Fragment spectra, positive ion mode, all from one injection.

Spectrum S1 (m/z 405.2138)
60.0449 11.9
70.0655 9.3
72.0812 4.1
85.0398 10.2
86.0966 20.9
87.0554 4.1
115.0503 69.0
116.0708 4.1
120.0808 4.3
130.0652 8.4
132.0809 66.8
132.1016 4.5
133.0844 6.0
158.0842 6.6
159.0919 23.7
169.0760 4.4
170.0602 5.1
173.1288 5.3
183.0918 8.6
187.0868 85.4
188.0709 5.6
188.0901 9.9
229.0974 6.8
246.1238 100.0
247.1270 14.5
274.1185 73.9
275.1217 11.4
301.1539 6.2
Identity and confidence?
Tentatively CCC(C)C(NC(=O)C(Cc1c[nH]c2ccccc12)NC(=O)C(N)CO)C(=O)O or a related isomer (C20H28N4O5, [M+H]+). Confidence 0.52. Retention 155 s.
Possible structures for C20H28N4O5 [M+H]+ (probability): 0.14 CCC(C)C(NC(=O)C(Cc1c[nH]c2ccccc12)NC(=O)C(N)CO)C(=O)O; 0.10 CC(C)CC(NC(=O)C(Cc1c[nH]c2ccccc12)NC(=O)C(N)CO)C(=O)O; 0.76 none of these
Fragment ions: 301.1539 = C17H21N2O3+ (loss of C3H8N2O2); 274.1185 = C14H16N3O3+ (loss of C6H13NO2); 246.1238 = C13H16N3O2+ (loss of C7H13NO3); 229.0974 = C13H13N2O2+ (loss of C7H16N2O3); 188.0709 = C11H10NO2+; 187.0868 = C11H11N2O+; 183.0918 = C12H11N2+; 173.1288 = C8H17N2O2+; 170.0602 = C11H8NO+; 169.0760 = C11H9N2+; 159.0919 = C10H11N2+; 132.1016 = C6H14NO2+; 132.0809 = C9H10N+; 130.0652 = C9H8N+; 116.0708 = C5H10NO2+; 115.0503 = C4H7N2O2+; 87.0554 = C3H7N2O+; 86.0966 = C5H12N+; 85.0398 = C3H5N2O+; 72.0812 = C4H10N+; 70.0655 = C4H8N+; 60.0449 = C2H6NO+

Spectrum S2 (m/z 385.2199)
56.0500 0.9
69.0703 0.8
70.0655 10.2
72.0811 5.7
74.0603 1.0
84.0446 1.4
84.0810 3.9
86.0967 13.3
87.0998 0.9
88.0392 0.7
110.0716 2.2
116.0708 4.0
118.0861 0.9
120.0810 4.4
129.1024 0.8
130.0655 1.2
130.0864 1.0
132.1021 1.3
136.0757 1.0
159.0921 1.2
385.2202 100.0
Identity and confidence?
Formula candidates: C16H29N6O5+ 0.17. Low-mass fragments fit 159.0921 C10H11N2+, 136.0757 C8H10NO+, 132.1021 C6H14NO2+, 130.0864 C6H12NO2+, 130.0655 C9H8N+, 129.1024 C6H13N2O+, 118.0861 C5H12NO2+, 116.0708 C5H10NO2+, 88.0392 C3H6NO2+, 86.0967 C5H12N+, 84.0810 C5H10N+, 84.0446 C4H6NO+, 74.0603 C3H8NO+, 72.0811 C4H10N+, 70.0655 C4H8N+, 69.0703 C5H9+, 56.0500 C3H6N+. Commonly read as 86.0967 (leucine or isoleucine immonium), 84.0810 (lysine or pipecolate immonium), 70.0655 (proline immonium), though other structures fit. Retention 156 s.

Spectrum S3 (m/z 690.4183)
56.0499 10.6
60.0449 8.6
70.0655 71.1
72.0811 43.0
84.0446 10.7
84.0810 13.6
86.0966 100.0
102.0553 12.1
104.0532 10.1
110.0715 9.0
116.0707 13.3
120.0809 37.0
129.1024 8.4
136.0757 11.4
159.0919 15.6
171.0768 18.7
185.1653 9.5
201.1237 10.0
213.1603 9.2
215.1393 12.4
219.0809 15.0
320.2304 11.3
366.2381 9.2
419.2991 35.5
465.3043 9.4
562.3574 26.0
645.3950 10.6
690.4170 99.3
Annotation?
Likely formula C32H57N7O8 ([M+Na]+, ion C32H57N7NaO8+). Another ion of the same compound would help confirm this. Confidence 0.85. Retention 150 s.
Fragment ions: 690.4170 = C32H57N7NaO8+ precursor; 645.3950 = C31H54N6NaO7+ (loss of CH3NO); 215.1393 = C10H19N2O3+; 213.1603 = C11H21N2O2+; 201.1237 = C9H17N2O3+; 185.1653 = C10H21N2O+; 171.0768 = C7H11N2O3+; 159.0919 = C10H11N2+; 136.0757 = C8H10NO+; 129.1024 = C6H13N2O+; 116.0707 = C5H10NO2+; 110.0715 = C5H8N3+; 102.0553 = C4H8NO2+; 86.0966 = C5H12N+; 84.0810 = C5H10N+; 84.0446 = C4H6NO+; 72.0811 = C4H10N+; 70.0655 = C4H8N+; 60.0449 = C2H6NO+; 56.0499 = C3H6N+

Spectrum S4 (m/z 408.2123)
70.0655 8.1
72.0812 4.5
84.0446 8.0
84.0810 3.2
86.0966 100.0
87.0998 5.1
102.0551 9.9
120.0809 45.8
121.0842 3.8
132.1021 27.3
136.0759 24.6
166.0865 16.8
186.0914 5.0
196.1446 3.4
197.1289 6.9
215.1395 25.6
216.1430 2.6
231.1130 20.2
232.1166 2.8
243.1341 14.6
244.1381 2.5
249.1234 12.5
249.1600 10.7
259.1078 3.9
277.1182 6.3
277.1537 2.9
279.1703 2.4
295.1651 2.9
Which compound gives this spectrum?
Tentatively Glu-Ile-Phe, CCC(C)C(NC(=O)C(N)CCC(=O)O)C(=O)NC(Cc1ccccc1)C(=O)O or a related isomer (C20H29N3O6, [M+H]+). Confidence 0.52. Retention 149 s.
Possible structures for C20H29N3O6 [M+H]+ (probability): 0.10 Glu-Phe-Ile, CCC(C)C(NC(=O)C(Cc1ccccc1)NC(=O)C(N)CCC(=O)O)C(=O)O; 0.07 Glu-Ile-Phe, CCC(C)C(NC(=O)C(N)CCC(=O)O)C(=O)NC(Cc1ccccc1)C(=O)O; 0.83 none of these
Fragment ions: 277.1182 = C14H17N2O4+ (loss of C6H13NO2); 249.1600 = C14H21N2O2+ (loss of C6H9NO4); 249.1234 = C13H17N2O3+ (loss of C7H13NO3); 243.1341 = C11H19N2O4+ (loss of C9H11NO2); 231.1130 = C13H15N2O2+ (loss of C7H15NO4); 215.1395 = C10H19N2O3+ (loss of C10H11NO3); 197.1289 = C10H17N2O2+; 186.0914 = C12H12NO+; 166.0865 = C9H12NO2+; 136.0759 = C8H10NO+; 132.1021 = C6H14NO2+; 102.0551 = C4H8NO2+; 86.0966 = C5H12N+; 84.0446 = C4H6NO+; 72.0812 = C4H10N+; 70.0655 = C4H8N+

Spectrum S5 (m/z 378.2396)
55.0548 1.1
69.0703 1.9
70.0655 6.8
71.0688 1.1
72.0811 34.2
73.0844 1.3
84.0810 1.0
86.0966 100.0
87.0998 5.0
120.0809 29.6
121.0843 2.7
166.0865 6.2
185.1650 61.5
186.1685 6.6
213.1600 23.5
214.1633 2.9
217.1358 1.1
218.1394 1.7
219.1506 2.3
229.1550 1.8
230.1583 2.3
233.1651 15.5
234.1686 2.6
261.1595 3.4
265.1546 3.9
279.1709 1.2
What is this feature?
Tentatively Val-Ile-Phe, CCC(C)C(NC(=O)C(N)C(C)C)C(=O)NC(Cc1ccccc1)C(=O)O or a related isomer (C20H31N3O4, [M+H]+). Confidence 0.52. Retention 154 s.
Possible structures for C20H31N3O4 [M+H]+ (probability): 0.19 Val-Leu-Phe, CC(C)CC(NC(=O)C(N)C(C)C)C(=O)NC(Cc1ccccc1)C(=O)O; 0.08 Val-Ile-Phe, CCC(C)C(NC(=O)C(N)C(C)C)C(=O)NC(Cc1ccccc1)C(=O)O; 0.73 none of these
Fragment ions: 233.1651 = C14H21N2O+ (loss of C6H11NO3); 213.1600 = C11H21N2O2+ (loss of C9H11NO2); 185.1650 = C10H21N2O+ (loss of C10H11NO3); 166.0865 = C9H12NO2+; 86.0966 = C5H12N+; 72.0811 = C4H10N+; 70.0655 = C4H8N+

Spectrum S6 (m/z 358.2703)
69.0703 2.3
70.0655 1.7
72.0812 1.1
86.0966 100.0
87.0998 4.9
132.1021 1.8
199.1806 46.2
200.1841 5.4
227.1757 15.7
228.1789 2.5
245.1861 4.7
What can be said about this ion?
Likely formula C18H35N3O4 ([M+H]+, ion C18H36N3O4+). Confidence 0.99. Retention 153 s.
Possible structures for C18H35N3O4 [M+H]+ (probability): 0.15 Leu-leu-leu, CC(C)CC(N)C(=O)NC(CC(C)C)C(=O)NC(CC(C)C)C(=O)O; 0.04 Ile-Ile-Ile, CCC(C)C(N)C(=O)NC(C(=O)NC(C(=O)O)C(C)CC)C(C)CC; 0.81 none of these
Fragment ions: 245.1861 = C12H25N2O3+ (loss of C6H11NO); 227.1757 = C12H23N2O2+ (loss of C6H13NO2); 199.1806 = C11H23N2O+ (loss of C7H13NO3); 86.0966 = C5H12N+

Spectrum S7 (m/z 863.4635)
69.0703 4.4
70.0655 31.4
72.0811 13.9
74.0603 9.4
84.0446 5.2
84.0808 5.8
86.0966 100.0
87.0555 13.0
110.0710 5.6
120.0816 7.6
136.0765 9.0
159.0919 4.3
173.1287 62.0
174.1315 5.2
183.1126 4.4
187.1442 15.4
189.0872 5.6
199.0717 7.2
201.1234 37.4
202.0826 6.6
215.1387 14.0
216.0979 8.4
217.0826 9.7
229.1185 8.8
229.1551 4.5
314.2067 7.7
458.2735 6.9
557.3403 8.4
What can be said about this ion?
Likely formula C42H64N8O10 ([M+Na]+, ion C42H64N8NaO10+). Another ion of the same compound would help confirm this. Confidence 0.74. Retention 156 s.
Fragment ions: 229.1551 = C11H21N2O3+; 215.1387 = C10H19N2O3+; 202.0826 = C7H12N3O4+; 201.1234 = C9H17N2O3+; 199.0717 = C8H11N2O4+; 189.0872 = C7H13N2O4+; 187.1442 = C9H19N2O2+; 183.1126 = C9H15N2O2+; 173.1287 = C8H17N2O2+; 159.0919 = C10H11N2+; 136.0765 = C8H10NO+; 110.0710 = C5H8N3+; 87.0555 = C3H7N2O+; 86.0966 = C5H12N+; 84.0808 = C5H10N+; 84.0446 = C4H6NO+; 74.0603 = C3H8NO+; 72.0811 = C4H10N+; 70.0655 = C4H8N+; 69.0703 = C5H9+

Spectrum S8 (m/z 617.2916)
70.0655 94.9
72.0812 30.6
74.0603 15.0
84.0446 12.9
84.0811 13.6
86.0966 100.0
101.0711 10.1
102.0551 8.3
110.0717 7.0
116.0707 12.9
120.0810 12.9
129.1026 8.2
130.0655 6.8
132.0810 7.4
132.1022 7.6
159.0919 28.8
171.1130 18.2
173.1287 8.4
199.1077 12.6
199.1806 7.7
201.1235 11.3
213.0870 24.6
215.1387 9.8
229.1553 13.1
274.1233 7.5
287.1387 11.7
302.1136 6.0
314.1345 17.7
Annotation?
Ion formula probably C29H41N6O9+. The call may need more than this one scan. Confidence 0.51. Retention 152 s.
Fragment ions: 314.1345 = C13H20N3O6+; 302.1136 = C15H16N3O4+; 287.1387 = C16H19N2O3+; 274.1233 = C19H16NO+; 229.1553 = C11H21N2O3+; 215.1387 = C10H19N2O3+; 213.0870 = C9H13N2O4+; 201.1235 = C9H17N2O3+; 199.1806 = C11H23N2O+; 199.1077 = C9H15N2O3+; 173.1287 = C8H17N2O2+; 171.1130 = C8H15N2O2+; 159.0919 = C10H11N2+; 132.1022 = C6H14NO2+; 132.0810 = C9H10N+; 130.0655 = C9H8N+; 129.1026 = C6H13N2O+; 116.0707 = C5H10NO2+; 110.0717 = C5H8N3+; 102.0551 = C4H8NO2+; 101.0711 = C4H9N2O+; 86.0966 = C5H12N+; 84.0811 = C5H10N+; 84.0446 = C4H6NO+; 74.0603 = C3H8NO+; 72.0812 = C4H10N+; 70.0655 = C4H8N+

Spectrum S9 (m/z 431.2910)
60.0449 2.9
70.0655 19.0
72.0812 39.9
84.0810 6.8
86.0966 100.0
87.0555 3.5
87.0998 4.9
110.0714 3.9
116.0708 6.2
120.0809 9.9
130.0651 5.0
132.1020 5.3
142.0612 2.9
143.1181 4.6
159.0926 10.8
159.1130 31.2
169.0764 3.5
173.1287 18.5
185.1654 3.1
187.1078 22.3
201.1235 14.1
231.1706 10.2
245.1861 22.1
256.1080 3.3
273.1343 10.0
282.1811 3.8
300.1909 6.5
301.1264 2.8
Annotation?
Formula candidates: C25H39N2O4+ 0.69. The first would be C25H38N2O4 as [M+H]+. If C25H39N2O4+: assigned ions: 245.1861 C12H25N2O3+, 231.1706 C11H23N2O3+, 201.1235 C9H17N2O3+, 187.1078 C8H15N2O3+, 173.1287 C8H17N2O2+, 159.1130 C7H15N2O2+, 159.0926 C10H11N2+, 143.1181 C7H15N2O+, 132.1020 C6H14NO2+, 130.0651 C9H8N+, 116.0708 C5H10NO2+, 86.0966 C5H12N+, 84.0810 C5H10N+, 72.0812 C4H10N+, 70.0655 C4H8N+. Retention 152 s.

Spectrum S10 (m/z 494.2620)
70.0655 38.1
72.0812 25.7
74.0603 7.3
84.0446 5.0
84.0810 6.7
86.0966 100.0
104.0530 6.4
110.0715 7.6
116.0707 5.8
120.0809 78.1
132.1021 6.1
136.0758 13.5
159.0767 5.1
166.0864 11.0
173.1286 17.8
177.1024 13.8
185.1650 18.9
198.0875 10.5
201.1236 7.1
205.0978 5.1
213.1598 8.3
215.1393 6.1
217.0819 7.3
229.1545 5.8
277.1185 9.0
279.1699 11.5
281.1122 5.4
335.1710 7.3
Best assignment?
Ion formula probably C23H36N5O7+. Confidence 0.69. Retention 149 s.
Fragment ions: 335.1710 = C16H23N4O4+ (loss of C7H13NO3); 279.1699 = C15H23N2O3+; 277.1185 = C14H17N2O4+; 229.1545 = C11H21N2O3+; 217.0819 = C8H13N2O5+; 215.1393 = C10H19N2O3+; 213.1598 = C11H21N2O2+; 205.0978 = C11H13N2O2+; 201.1236 = C9H17N2O3+; 198.0875 = C8H12N3O3+; 185.1650 = C10H21N2O+; 177.1024 = C10H13N2O+; 173.1286 = C8H17N2O2+; 166.0864 = C9H12NO2+; 159.0767 = C6H11N2O3+; 136.0758 = C8H10NO+; 132.1021 = C6H14NO2+; 116.0707 = C5H10NO2+; 110.0715 = C5H8N3+; 86.0966 = C5H12N+; 84.0810 = C5H10N+; 84.0446 = C4H6NO+; 74.0603 = C3H8NO+; 72.0812 = C4H10N+; 70.0655 = C4H8N+

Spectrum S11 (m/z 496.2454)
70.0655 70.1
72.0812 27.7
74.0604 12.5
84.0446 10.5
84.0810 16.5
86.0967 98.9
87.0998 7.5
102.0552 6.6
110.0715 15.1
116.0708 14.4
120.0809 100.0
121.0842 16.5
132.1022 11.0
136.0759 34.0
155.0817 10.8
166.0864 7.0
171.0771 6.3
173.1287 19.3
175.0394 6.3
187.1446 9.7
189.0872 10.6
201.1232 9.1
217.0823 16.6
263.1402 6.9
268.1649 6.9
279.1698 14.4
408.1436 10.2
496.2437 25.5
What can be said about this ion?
Low-mass fragments fit 173.1287 C8H17N2O2+, 155.0817 C7H11N2O2+, 136.0759 C8H10NO+, 132.1022 C6H14NO2+, 116.0708 C5H10NO2+, 110.0715 C5H8N3+, 102.0552 C4H8NO2+, 86.0967 C5H12N+, 84.0810 C5H10N+, 84.0446 C4H6NO+, 74.0604 C3H8NO+, 72.0812 C4H10N+, 70.0655 C4H8N+. Commonly read as 136.0759 (tyrosine immonium), 110.0715 (histidine immonium), 86.0967 (leucine or isoleucine immonium), though other structures fit. Retention 148 s.

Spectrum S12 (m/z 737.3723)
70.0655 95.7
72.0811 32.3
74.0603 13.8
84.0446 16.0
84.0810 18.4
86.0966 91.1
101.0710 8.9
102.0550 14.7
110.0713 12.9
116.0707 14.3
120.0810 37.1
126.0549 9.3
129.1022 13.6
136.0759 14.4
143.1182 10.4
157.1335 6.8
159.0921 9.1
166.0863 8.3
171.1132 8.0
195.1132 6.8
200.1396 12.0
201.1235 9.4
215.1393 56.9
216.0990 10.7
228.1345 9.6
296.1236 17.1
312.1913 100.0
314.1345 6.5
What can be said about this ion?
Low-mass fragments fit 171.1132 C8H15N2O2+, 159.0921 C10H11N2+, 143.1182 C7H15N2O+, 136.0759 C8H10NO+, 116.0707 C5H10NO2+, 110.0713 C5H8N3+, 102.0550 C4H8NO2+, 101.0710 C4H9N2O+, 86.0966 C5H12N+, 84.0810 C5H10N+, 84.0446 C4H6NO+, 74.0603 C3H8NO+, 72.0811 C4H10N+, 70.0655 C4H8N+. Commonly read as 86.0966 (leucine or isoleucine immonium), 84.0810 (lysine or pipecolate immonium), 84.0446 (glutamate or glutamine fragment), though other structures fit. Retention 147 s.

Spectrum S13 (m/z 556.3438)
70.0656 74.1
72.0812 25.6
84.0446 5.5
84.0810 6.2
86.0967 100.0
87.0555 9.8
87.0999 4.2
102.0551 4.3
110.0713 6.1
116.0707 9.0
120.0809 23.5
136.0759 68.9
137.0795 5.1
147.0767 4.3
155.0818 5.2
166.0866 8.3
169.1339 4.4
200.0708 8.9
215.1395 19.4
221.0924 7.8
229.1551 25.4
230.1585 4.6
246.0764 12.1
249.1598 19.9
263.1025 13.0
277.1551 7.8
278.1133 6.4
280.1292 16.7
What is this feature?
Low-mass fragments fit 155.0818 C7H11N2O2+, 136.0759 C8H10NO+, 116.0707 C5H10NO2+, 110.0713 C5H8N3+, 87.0555 C3H7N2O+, 86.0967 C5H12N+, 84.0810 C5H10N+, 84.0446 C4H6NO+, 72.0812 C4H10N+, 70.0656 C4H8N+. Commonly read as 136.0759 (tyrosine immonium), 86.0967 (leucine or isoleucine immonium), 70.0656 (proline immonium), though other structures fit. Retention 148 s.

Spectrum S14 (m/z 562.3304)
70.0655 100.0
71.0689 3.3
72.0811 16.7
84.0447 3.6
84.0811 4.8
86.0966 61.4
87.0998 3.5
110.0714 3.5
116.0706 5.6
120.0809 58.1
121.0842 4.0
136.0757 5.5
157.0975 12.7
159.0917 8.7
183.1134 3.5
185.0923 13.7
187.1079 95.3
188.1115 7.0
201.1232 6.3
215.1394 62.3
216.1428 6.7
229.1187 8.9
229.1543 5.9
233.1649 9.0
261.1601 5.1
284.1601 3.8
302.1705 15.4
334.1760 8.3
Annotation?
Formula candidates: C30H48N3O5S+ 0.30. Low-mass fragments fit 159.0917 C10H11N2+, 157.0975 C7H13N2O2+, 136.0757 C8H10NO+, 116.0706 C5H10NO2+, 86.0966 C5H12N+, 72.0811 C4H10N+, 70.0655 C4H8N+. Commonly read as 86.0966 (leucine or isoleucine immonium), 70.0655 (proline immonium), though other structures fit. Retention 153 s.

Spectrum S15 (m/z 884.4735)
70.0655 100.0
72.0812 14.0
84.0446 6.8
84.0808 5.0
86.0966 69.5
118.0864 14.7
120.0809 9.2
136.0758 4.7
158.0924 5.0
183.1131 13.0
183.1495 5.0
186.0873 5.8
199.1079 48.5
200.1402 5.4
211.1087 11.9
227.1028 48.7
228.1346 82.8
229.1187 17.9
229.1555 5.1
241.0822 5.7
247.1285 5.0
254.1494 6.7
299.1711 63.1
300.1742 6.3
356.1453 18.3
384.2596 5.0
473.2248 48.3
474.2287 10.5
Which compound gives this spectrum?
Likely formula C39H65N9O14 ([M+H]+, ion C39H66N9O14+). Confidence 0.74. Retention 154 s.
Fragment ions: 254.1494 = C12H20N3O3+; 247.1285 = C10H19N2O5+; 241.0822 = C10H13N2O5+; 229.1555 = C11H21N2O3+; 229.1187 = C10H17N2O4+; 228.1346 = C10H18N3O3+; 227.1028 = C10H15N2O4+; 211.1087 = C10H15N2O3+; 200.1402 = C9H18N3O2+; 199.1079 = C9H15N2O3+; 186.0873 = C7H12N3O3+; 183.1495 = C10H19N2O+; 183.1131 = C9H15N2O2+; 158.0924 = C6H12N3O2+; 136.0758 = C8H10NO+; 118.0864 = C5H12NO2+; 86.0966 = C5H12N+; 84.0808 = C5H10N+; 84.0446 = C4H6NO+; 72.0812 = C4H10N+; 70.0655 = C4H8N+

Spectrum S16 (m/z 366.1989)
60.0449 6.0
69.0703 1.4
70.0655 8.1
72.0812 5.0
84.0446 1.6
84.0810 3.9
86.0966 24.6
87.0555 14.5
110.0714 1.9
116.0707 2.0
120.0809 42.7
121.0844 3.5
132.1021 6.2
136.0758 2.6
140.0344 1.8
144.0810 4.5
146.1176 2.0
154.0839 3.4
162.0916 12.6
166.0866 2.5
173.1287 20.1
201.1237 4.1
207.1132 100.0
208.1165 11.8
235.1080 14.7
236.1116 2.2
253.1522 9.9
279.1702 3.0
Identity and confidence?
Formula candidates: C13H28N5O7+ 0.12. Low-mass fragments fit 173.1287 C8H17N2O2+, 132.1021 C6H14NO2+, 87.0555 C3H7N2O+, 86.0966 C5H12N+, 72.0812 C4H10N+, 70.0655 C4H8N+, 60.0449 C2H6NO+. Commonly read as 86.0966 (leucine or isoleucine immonium), though other structures fit. Retention 147 s.

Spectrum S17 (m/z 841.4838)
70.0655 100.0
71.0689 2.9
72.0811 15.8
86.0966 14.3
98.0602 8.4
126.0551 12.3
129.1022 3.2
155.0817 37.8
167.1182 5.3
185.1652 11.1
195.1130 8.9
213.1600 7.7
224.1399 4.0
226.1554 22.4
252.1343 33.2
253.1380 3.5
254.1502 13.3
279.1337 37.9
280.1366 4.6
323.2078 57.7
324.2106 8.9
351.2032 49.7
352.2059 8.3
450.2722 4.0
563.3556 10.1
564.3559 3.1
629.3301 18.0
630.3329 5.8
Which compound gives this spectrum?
Likely formula C42H64N8O10 ([M+H]+, ion C42H65N8O10+). Confidence 0.80. Retention 156 s.
Fragment ions: 279.1337 = C14H19N2O4+; 254.1502 = C12H20N3O3+; 252.1343 = C12H18N3O3+; 226.1554 = C11H20N3O2+; 213.1600 = C11H21N2O2+; 195.1130 = C10H15N2O2+; 185.1652 = C10H21N2O+; 167.1182 = C9H15N2O+; 155.0817 = C7H11N2O2+; 126.0551 = C6H8NO2+; 98.0602 = C5H8NO+; 86.0966 = C5H12N+; 72.0811 = C4H10N+; 70.0655 = C4H8N+

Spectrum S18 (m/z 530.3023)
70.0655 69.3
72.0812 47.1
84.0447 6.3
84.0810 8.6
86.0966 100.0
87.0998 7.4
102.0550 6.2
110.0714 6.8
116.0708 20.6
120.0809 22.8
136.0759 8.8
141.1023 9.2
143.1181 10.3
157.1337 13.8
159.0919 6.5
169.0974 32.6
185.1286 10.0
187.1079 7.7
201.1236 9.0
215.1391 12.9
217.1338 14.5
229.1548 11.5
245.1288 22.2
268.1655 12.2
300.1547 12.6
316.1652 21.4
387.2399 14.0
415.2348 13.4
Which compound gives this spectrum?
Formula candidates: C32H40N3O4+ 0.16. Low-mass fragments fit 169.0974 C8H13N2O2+, 159.0919 C10H11N2+, 157.1337 C8H17N2O+, 143.1181 C7H15N2O+, 141.1023 C7H13N2O+, 136.0759 C8H10NO+, 116.0708 C5H10NO2+, 110.0714 C5H8N3+, 102.0550 C4H8NO2+, 86.0966 C5H12N+, 84.0810 C5H10N+, 84.0447 C4H6NO+, 72.0812 C4H10N+, 70.0655 C4H8N+. Commonly read as 86.0966 (leucine or isoleucine immonium), 70.0655 (proline immonium), though other structures fit. Retention 152 s.

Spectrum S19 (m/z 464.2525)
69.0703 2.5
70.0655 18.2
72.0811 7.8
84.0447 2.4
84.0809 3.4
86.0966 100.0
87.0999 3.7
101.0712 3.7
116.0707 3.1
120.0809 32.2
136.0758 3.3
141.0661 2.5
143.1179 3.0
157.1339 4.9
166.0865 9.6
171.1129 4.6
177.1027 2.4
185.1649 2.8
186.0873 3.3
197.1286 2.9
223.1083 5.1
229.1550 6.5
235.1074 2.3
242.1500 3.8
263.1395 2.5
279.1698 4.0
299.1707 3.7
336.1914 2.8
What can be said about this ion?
Low-mass fragments fit 86.0966 C5H12N+, 72.0811 C4H10N+, 70.0655 C4H8N+. Commonly read as 86.0966 (leucine or isoleucine immonium), 70.0655 (proline immonium), though other structures fit. Retention 147 s.

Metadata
Species: Mus musculus
Mass spectrometer: QExactive
Study design: Male DBA/2J mice were treated chronically with paroxetine, an SSRI antidepressant, or vehicle for two weeks. Fecal pellets were collected after 1 and 2 weeks to test how the drug changes the fecal metabolome, especially bile acids.
Sample: time: 2 weeks; strain: DBA/2J; material: feces
Study: Mouse Paroxetine administration
MassIVE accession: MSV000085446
